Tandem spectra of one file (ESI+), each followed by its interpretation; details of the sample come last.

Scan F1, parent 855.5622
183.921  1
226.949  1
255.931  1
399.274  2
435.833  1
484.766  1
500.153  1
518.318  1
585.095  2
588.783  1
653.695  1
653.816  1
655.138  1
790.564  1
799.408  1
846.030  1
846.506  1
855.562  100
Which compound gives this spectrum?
Best ion formula, uncertain: C41H84NaO16+. Another ion of the same compound would help confirm this. Observed at 20.2 min.

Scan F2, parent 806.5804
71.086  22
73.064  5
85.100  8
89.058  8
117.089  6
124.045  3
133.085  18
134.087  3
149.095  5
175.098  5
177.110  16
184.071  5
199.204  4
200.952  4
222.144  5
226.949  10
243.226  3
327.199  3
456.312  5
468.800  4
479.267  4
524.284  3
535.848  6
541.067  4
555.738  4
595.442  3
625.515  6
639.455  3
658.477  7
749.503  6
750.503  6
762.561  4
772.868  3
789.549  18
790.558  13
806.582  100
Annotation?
Ion formula C39H84NO15+; adduct and structure open. A better scan would help confirm this. Observed at 20.2 min.

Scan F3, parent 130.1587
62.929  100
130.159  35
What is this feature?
Best ion formula, uncertain: C8H20N+. Much of the strong signal is not assigned to this ion. Observed at 20.2 min.

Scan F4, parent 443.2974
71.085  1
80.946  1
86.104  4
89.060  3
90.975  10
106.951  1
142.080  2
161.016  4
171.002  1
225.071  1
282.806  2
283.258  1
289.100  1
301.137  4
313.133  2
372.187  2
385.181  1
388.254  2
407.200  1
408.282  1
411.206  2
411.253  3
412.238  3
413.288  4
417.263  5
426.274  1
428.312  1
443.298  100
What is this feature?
Neutral losses: CH2O to 413.288. No formula scored well. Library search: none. Observed at 20.2 min.

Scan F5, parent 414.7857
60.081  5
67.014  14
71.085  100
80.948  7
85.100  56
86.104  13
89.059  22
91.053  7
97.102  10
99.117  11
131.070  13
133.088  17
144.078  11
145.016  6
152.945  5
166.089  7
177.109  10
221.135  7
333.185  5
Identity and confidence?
No formula scored well. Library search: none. Observed at 20.2 min.

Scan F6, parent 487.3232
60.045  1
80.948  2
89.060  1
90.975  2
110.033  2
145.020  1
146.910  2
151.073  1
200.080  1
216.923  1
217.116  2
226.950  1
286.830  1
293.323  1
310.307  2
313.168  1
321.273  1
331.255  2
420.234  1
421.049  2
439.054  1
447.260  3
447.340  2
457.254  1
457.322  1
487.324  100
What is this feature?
No formula scored well. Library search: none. Observed at 20.2 min.

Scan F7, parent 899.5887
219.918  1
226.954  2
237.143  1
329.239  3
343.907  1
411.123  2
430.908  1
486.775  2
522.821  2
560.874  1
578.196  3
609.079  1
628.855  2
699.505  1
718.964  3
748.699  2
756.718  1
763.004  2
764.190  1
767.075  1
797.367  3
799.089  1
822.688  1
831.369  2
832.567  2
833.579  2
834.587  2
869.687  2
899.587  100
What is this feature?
Best ion formula, uncertain: C43H88NaO17+. Another ion of the same compound would help confirm this. Observed at 20.3 min.

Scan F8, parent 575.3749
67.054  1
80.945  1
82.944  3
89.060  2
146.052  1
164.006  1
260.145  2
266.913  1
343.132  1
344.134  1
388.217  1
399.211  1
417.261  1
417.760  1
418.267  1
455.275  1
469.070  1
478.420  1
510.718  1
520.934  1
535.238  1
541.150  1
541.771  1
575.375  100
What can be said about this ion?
Best ion formula, uncertain: C28H56NaO10+. Another ion of the same compound would help confirm this. Observed at 20.3 min.

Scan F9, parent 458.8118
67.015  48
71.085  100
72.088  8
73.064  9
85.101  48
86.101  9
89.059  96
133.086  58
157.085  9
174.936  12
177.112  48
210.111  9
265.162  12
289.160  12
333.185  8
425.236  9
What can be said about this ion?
No formula scored well. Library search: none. Observed at 20.3 min.

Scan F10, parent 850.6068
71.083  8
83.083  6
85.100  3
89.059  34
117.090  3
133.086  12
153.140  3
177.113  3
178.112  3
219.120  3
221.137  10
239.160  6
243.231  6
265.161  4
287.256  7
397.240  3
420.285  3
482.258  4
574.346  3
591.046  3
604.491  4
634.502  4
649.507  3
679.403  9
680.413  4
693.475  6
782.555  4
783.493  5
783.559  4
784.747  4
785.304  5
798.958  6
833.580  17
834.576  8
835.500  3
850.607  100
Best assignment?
Best ion formula, uncertain: C41H88NO16+. A better scan would help confirm this. Confidence 0.73. Observed at 20.3 min.
Annotated peaks: 850.607 C41H88NO16+ (precursor); 834.576 C40H84NO16+ loss of CH4; 833.580 C41H85O16+ loss of NH3; 287.256 C17H35O3+; 243.231 C15H31O2+; 221.137 C10H21O5+; 177.113 C8H17O4+; 133.086 C6H13O3+; 89.059 C4H9O2+

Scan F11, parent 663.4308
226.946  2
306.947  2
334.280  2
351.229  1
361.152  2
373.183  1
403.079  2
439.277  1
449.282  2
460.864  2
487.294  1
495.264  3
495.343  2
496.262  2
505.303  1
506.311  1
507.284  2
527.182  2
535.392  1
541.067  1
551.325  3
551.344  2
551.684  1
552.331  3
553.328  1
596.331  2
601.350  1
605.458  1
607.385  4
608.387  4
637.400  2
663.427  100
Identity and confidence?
Best ion formula, uncertain: C32H64NaO12+. Another ion of the same compound would help confirm this. Observed at 20.3 min.

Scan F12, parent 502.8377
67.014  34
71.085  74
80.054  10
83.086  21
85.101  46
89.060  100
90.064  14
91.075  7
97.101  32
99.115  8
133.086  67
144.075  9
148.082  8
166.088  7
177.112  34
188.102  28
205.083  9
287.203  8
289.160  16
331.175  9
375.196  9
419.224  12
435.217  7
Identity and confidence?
No formula scored well. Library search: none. Observed at 20.4 min.

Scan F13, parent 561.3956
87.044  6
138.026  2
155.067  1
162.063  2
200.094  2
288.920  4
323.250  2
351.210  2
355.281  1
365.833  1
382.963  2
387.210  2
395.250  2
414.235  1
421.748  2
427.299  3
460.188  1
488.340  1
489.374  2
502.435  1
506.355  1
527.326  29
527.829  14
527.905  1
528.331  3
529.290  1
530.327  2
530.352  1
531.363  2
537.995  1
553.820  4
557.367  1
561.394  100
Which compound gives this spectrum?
Best ion formula, uncertain: C28H58NaO9+. A better scan would help confirm this. Observed at 20.4 min.

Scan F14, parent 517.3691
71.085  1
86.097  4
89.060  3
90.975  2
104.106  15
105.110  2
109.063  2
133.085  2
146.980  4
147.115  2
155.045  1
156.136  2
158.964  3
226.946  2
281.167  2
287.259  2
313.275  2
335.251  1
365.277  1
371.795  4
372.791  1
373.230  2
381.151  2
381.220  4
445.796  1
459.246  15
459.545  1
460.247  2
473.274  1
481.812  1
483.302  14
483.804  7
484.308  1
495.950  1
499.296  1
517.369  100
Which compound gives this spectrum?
No formula scored well. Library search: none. Observed at 20.4 min.

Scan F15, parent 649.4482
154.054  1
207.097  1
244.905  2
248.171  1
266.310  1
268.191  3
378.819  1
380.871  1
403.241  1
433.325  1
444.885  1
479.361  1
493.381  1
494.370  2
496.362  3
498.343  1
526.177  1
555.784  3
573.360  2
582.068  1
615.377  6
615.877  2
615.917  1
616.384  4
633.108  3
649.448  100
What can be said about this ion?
Best ion formula, uncertain: C32H66NaO11+. Another ion of the same compound would help confirm this. Observed at 20.4 min.

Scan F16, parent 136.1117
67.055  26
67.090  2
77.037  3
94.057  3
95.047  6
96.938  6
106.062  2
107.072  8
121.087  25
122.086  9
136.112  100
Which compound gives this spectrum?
Ion formula C9H14N+; adduct and structure open. A better scan would help confirm this. Observed at 20.5 min.

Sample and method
Sample origin: Homo sapiens
Mass spectrometer: 6540 Q-TOF LC/MS
Preparation in this study: Intracellular metabolites extracted with cold acetonitrile/water and methanol:ACN:water; HSS T3 C18 reversed-phase UPLC, Agilent 6540 Q-TOF, positive mode, data-dependent MS/MS.
Material: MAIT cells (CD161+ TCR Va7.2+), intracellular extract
Time: 16 h
Treatment: IL-12/IL-18 plus anti-CD3/CD28
Dataset: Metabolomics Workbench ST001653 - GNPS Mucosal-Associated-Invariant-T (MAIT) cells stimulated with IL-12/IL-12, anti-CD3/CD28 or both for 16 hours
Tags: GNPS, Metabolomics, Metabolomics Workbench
